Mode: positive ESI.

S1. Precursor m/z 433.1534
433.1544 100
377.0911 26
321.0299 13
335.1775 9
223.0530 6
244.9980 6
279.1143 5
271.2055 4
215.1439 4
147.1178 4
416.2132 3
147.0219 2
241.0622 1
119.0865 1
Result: Neutral losses: C4H8 to 377.0911, H3PO4 to 335.1775. By mass alone: 147.1178 C11H15+. Candidate ion formulas, none certain: C24H27NaO4P+ (92% of fragment height). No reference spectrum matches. RT = 2.1 min

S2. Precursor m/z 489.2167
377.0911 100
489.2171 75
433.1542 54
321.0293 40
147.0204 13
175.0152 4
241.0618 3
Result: Neutral losses: C4H8 to 433.1542. Best ion formula, uncertain: C23H39O7P2+. This ion alone may not settle the call. RT = 2.1 min

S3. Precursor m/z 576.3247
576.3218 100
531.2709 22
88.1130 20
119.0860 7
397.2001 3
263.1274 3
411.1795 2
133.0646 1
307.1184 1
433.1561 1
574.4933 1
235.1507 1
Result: By mass alone: 119.0860 C9H11+, 88.1130 C5H14N+. Formula: undetermined. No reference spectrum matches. RT = 2.1 min

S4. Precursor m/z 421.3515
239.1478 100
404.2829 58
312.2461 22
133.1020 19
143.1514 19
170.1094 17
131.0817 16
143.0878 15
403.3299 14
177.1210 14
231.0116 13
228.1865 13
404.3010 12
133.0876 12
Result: By mass alone: 133.1020 C10H13+. Formula: undetermined. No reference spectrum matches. RT = 2.1 min

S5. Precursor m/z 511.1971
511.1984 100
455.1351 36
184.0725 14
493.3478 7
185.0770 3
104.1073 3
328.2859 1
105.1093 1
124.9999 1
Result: Neutral losses: C4H8 to 455.1351. By mass alone: 104.1073 C5H14NO+. Formula: undetermined. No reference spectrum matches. RT = 2.1 min

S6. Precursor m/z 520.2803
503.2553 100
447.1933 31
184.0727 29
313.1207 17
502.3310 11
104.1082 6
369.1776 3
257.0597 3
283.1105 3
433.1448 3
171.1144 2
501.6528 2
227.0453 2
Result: Neutral losses: NH3 to 503.2553. By mass alone: 104.1082 C5H14NO+. Candidate ion formulas, none certain: C30H38N3O5+ (74% of fragment height); C25H43N3NaO5S+ (85% of fragment height). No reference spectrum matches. RT = 2.1 min

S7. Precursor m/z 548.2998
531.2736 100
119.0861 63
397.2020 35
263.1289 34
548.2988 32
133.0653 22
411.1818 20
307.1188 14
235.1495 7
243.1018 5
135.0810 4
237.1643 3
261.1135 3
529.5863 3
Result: Neutral losses: NH3 to 531.2736. Likely formula C33H38O6 ([M+NH4]+, ion C33H42NO6+). RT = 2.1 min

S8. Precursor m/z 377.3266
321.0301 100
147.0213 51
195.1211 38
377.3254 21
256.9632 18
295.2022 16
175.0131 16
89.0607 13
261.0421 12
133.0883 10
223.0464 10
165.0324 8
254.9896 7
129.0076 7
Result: Best ion formula, uncertain: C21H45O5+. RT = 2.2 min

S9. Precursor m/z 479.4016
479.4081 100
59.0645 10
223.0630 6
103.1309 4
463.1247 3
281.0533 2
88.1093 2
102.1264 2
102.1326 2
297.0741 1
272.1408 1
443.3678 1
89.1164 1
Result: Best ion formula, uncertain: C25H55N2O6+. This ion alone may not settle the call. RT = 2.2 min

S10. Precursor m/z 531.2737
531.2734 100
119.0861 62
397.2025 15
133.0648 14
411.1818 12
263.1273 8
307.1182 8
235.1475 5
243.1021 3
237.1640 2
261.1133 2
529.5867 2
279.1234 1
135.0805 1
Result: Best ion formula, uncertain: C33H39O6+. This ion alone may not settle the call. RT = 2.2 min

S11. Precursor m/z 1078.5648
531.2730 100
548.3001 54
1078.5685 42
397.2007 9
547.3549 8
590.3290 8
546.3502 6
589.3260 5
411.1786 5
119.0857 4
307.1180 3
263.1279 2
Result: Best ion formula, uncertain: C66H80NO12+. This ion alone may not settle the call. Some main peaks are unassigned, so the spectrum may be mixed. RT = 2.2 min

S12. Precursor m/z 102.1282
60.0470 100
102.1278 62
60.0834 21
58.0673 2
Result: Best ion formula, uncertain: C6H16N+. RT = 2.2 min

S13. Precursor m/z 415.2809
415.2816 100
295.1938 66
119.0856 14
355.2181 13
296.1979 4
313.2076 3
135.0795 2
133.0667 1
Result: Best ion formula, uncertain: C21H44KO5+. This ion alone may not settle the call. RT = 2.2 min

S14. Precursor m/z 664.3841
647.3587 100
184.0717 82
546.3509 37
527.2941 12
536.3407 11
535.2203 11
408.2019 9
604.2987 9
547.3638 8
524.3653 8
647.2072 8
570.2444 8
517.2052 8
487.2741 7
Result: Neutral losses: NH3 to 647.3587. Formula: undetermined. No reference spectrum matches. RT = 2.2 min

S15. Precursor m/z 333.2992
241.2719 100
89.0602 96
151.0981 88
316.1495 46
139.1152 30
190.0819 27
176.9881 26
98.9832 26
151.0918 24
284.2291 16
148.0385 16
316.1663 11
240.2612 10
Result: The ion is C19H41O4+. This scan alone may not settle the call. RT = 2.3 min

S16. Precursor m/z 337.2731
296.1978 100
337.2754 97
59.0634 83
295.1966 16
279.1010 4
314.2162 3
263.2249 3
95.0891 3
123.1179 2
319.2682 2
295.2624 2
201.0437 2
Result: Best ion formula, uncertain: C21H37O3+. This ion alone may not settle the call. Some main peaks are unassigned, so the spectrum may be mixed. RT = 2.3 min

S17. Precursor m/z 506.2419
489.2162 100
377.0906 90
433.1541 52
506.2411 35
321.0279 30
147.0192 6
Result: Neutral losses: NH3 to 489.2162. Likely formula C23H38O7P2 ([M+NH4]+, ion C23H42NO7P2+). RT = 2.3 min.
Candidates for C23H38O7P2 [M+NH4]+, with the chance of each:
  CC(C)(C)c1cc(C(C)(C)C)c(OP2OCC3(CO2)COP(=O)(O)OC3)c(C(C)(C)C)c1 (in silico), p=0.18
  none of these, p=0.82

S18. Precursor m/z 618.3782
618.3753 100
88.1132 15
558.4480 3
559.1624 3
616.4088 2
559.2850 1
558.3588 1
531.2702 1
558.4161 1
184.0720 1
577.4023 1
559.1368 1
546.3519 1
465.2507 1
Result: By mass alone: 88.1132 C5H14N+. Candidate ion formulas, none certain: C38H52NO6+ (42% of fragment height). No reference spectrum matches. RT = 2.3 min

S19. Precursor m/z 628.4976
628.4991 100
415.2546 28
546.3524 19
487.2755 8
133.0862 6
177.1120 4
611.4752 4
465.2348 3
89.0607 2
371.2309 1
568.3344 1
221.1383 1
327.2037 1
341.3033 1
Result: Likely formula C32H66O10 ([M+NH4]+, ion C32H70NO10+). Class: Organooxygen compounds. RT = 2.3 min.
Candidates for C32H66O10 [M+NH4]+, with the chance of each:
  CCCCCCCCCCCCCCOCCOCCOCCOCCOCCOCCOCCOCCOCCO, p=0.44
  CCCCCCCCCCCCC(C)OCCOCCOCCOCCOCCOCCOCCOCCOCCO (in silico), p=0.03
  none of these, p=0.53

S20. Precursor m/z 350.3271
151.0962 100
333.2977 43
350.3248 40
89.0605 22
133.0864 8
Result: [M+NH4]+ of C19H40O4; a weak lead is 2-[2-(2-tridecoxyethoxy)ethoxy]ethanol, CCCCCCCCCCCCCOCCOCCOCCO or something close to it. Class: Organooxygen compounds. RT = 2.3 min.
Candidates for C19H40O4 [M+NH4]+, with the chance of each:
  2-[2-(2-tridecoxyethoxy)ethoxy]ethanol, CCCCCCCCCCCCCOCCOCCOCCO, p=0.51
  none of these, p=0.49

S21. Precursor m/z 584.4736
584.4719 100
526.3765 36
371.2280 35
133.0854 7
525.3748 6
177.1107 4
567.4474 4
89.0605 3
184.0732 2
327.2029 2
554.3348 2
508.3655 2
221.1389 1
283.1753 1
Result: Neutral losses: NH3 to 567.4474. The ion is C30H66NO9+. RT = 2.3 min

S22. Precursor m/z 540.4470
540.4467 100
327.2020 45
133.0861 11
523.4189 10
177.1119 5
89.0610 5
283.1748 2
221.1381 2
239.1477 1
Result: Neutral losses: NH3 to 523.4189. Likely formula C28H58O8 ([M+NH4]+, ion C28H62NO8+). RT = 2.4 min.
Candidates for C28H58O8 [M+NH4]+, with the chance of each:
  CCCCCCCCCCCCCCOCCOCCOCCOCCOCCOCCOCCO, p=0.26
  CCCCCCCCCCCCC(C)OCCOCCOCCOCCOCCOCCOCCO (in silico), p=0.06
  none of these, p=0.68

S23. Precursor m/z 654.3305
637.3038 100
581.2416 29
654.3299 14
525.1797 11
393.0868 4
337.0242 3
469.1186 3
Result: Neutral losses: NH3 to 637.3038. Tentatively CC(C)(C)c1ccc(OP2(=O)OCC3(CO2)COP(=O)(Oc2ccc(C(C)(C)C)cc2C(C)(C)C)OC3)c(C(C)(C)C)c1 (C33H50O8P2, [M+NH4]+). RT = 2.6 min.
Candidates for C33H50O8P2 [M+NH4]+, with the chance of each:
  CC(C)(C)c1ccc(OP2(=O)OCC3(CO2)COP(=O)(Oc2ccc(C(C)(C)C)cc2C(C)(C)C)OC3)c(C(C)(C)C)c1, p=0.63
  none of these, p=0.37

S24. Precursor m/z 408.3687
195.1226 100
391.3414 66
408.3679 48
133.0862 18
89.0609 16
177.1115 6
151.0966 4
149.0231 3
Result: Neutral losses: NH3 to 391.3414. [M+NH4]+ of C22H46O5; a weak lead is 2-[2-[2-(2-tetradecoxyethoxy)ethoxy]ethoxy]ethanol, CCCCCCCCCCCCCCOCCOCCOCCOCCO or something close to it. Class: Organooxygen compounds. RT = 2.6 min.
Candidates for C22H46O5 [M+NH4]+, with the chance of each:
  2-[2-[2-(2-tetradecoxyethoxy)ethoxy]ethoxy]ethanol, CCCCCCCCCCCCCCOCCOCCOCCOCCO, p=0.51
  none of these, p=0.49

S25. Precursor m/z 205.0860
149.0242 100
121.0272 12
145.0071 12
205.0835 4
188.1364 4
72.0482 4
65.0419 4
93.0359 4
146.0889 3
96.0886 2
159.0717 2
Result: Neutral losses: C4H8 to 149.0242. Likely Monobutyl phthalate, CCCCOC(=O)c1ccccc1C(=O)O (C12H14O4, [M+H-H2O]+). Class: Benzene and substituted derivatives. This scan alone may not settle the call. RT = 2.7 min.
Candidates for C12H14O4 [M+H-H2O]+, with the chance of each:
  Monobutyl phthalate, CCCCOC(=O)c1ccccc1C(=O)O, p=0.75
  none of these, p=0.25

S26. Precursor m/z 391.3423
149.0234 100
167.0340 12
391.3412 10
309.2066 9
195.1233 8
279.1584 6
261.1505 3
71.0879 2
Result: The ion is C22H47O5+. This ion alone may not settle the call. RT = 2.7 min

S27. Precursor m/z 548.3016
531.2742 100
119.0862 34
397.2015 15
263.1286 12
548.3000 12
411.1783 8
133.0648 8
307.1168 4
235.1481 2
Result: Neutral losses: NH3 to 531.2742. Likely formula C33H38O6 ([M+NH4]+, ion C33H42NO6+). RT = 2.7 min

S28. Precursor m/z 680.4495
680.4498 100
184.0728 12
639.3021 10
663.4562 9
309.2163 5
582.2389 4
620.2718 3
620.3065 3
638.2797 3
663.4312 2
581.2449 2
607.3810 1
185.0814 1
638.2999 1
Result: Likely formula C34H66NO10P ([M+H]+, ion C34H67NO10P+). RT = 2.7 min

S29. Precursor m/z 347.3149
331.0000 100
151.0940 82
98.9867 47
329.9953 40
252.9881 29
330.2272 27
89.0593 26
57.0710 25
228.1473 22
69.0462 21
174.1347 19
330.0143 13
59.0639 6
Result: The ion is C20H43O4+. This scan alone may not settle the call. RT = 2.7 min

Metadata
Organism or sample type: Mus musculus
Study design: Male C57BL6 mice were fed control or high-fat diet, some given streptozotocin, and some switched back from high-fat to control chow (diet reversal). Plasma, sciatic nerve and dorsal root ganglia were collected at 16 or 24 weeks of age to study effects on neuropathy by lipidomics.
Time: 16 weeks of age
Material: plasma
Strain: C57BL/6
Treatment: high-fat diet
Project: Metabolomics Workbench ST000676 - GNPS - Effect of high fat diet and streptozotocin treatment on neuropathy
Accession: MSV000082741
